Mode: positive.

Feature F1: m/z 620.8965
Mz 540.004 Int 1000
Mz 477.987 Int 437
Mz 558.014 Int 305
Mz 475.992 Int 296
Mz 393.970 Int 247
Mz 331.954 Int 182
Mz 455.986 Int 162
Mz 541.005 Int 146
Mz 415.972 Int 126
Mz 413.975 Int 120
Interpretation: Reads as inorganic or metal-containing ion. Estimated probability 0.80. Retention time: 3.0 min.

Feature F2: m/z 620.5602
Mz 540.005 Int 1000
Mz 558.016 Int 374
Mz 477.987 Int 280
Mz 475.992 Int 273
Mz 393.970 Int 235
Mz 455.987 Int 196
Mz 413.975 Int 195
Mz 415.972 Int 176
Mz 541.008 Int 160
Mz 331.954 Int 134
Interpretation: Reads as inorganic or metal-containing ion. Estimated probability 0.80. Retention time: 3.9 min.

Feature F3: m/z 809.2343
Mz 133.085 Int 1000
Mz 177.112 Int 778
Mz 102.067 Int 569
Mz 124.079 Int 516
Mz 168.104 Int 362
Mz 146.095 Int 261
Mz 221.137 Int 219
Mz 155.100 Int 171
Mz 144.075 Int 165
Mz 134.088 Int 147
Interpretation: Low-mass fragments fit 144.075 C5H10N3O2+. Retention time: 6.2 min.

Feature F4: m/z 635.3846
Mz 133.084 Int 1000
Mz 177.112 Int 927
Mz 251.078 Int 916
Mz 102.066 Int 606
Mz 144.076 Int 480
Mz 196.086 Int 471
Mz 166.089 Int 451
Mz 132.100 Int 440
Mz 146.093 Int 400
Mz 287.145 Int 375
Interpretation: Best ion formula, uncertain: C28H59O15+. A better scan would help confirm this. Some main peaks are unassigned, so the spectrum may be mixed. Retention time: 6.3 min.

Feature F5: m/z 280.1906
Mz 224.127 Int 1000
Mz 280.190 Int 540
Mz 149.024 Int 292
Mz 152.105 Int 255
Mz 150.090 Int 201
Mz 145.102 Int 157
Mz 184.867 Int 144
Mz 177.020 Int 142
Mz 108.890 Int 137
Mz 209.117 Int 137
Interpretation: Likely formula C16H25NO3 ([M+H]+, ion C16H26NO3+). Retention time: 8.6 min.

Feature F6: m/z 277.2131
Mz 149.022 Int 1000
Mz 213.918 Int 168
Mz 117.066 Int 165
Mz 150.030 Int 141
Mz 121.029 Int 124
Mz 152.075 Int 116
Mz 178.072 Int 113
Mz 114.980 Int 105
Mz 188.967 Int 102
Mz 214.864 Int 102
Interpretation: Unknown. Retention time: 9.4 min.

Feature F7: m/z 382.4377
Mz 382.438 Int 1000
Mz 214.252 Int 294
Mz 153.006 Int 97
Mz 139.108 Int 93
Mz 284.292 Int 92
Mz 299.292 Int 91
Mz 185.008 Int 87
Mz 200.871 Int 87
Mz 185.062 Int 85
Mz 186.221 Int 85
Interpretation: Best ion formula, uncertain: C26H56N+. A better scan would help confirm this. Retention time: 11.8 min.

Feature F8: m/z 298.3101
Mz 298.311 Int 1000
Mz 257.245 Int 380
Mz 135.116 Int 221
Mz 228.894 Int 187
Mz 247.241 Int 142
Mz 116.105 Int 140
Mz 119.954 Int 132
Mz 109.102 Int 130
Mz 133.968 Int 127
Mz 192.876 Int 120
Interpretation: Best ion formula, uncertain: C19H40NO+. Some main peaks are unassigned, so the spectrum may be mixed. Retention time: 11.8 min.

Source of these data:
MS platform: maXis
Run type: blank
Method: aqueous extract, maXis
Title: Human dataset
